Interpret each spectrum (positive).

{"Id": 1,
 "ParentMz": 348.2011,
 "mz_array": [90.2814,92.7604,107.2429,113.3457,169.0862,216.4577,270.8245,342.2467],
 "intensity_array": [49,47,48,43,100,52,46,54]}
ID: Tentative composition C16H30NO7+. This ion alone may not settle the call. Much of the strong signal is not assigned to this ion. The spectrum may be mixed. RT 198 s. CE 30.

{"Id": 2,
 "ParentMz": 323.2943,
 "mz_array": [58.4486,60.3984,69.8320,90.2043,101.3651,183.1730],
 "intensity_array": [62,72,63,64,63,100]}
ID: Tentative composition C21H39O2+. A better scan would help confirm this. Much of the strong signal is not assigned to this ion. The spectrum may be mixed. RT 198 s. CE 30.

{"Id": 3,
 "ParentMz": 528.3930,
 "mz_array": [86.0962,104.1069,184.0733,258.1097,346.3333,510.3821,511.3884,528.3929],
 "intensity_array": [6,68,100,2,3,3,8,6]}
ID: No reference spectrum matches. Formula: undetermined. Fragments with one fitting formula: 104.1069 C5H14NO+, 86.0962 C5H12N+. Often a marker: 104.1069 (choline); isomers are possible. RT 199 s. CE 30.

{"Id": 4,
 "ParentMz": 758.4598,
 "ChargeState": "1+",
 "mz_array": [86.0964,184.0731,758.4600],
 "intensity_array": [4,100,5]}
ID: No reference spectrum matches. Candidate ion formulas, none certain: C44H65NNaO8+ (score 0.31, explains 100%). RT 199 s. CE 30.

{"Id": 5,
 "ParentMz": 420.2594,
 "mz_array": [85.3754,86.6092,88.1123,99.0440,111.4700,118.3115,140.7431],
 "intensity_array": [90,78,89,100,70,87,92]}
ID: Tentative composition C20H38NO8+. A better scan would help confirm this. Much of the strong signal is not assigned to this ion. RT 199 s. CE 30.

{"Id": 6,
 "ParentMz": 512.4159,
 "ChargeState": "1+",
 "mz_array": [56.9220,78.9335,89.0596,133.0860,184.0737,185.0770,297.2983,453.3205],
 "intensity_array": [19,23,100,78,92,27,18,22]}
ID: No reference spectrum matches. Formula: undetermined. Fragments with one fitting formula: 133.0860 C6H13O3+, 89.0596 C4H9O2+. Often a marker: 133.0860 (polyethylene glycol unit), 89.0596 (polyethylene glycol unit); isomers are possible. RT 199 s. CE 30.

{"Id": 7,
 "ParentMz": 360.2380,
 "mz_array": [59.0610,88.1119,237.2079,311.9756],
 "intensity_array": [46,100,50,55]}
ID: Tentative composition C18H34NO6+. A better scan would help confirm this. The spectrum may be mixed. RT 199 s. CE 30.
Annotated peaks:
88.1119 C5H14N+

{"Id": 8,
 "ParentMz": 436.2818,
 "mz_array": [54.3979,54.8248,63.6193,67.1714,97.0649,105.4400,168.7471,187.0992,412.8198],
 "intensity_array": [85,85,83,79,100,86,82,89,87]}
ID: Tentative composition C21H43NO6P+. This ion alone may not settle the call. Much of the strong signal is not assigned to this ion. RT 199 s. CE 30.

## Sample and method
Organism: Caenorhabditis elegans
MS platform: Thermo Orbitrap ID-X Tribrid
Sample metadata: genotype: wild type; method: positive mode lipidomics, C18; time: day 1 adult; material: whole worms (day 1 adults); medium: NGM plates with OP50, 51 mM NaCl; sample source: C.Elegans tissue
Title: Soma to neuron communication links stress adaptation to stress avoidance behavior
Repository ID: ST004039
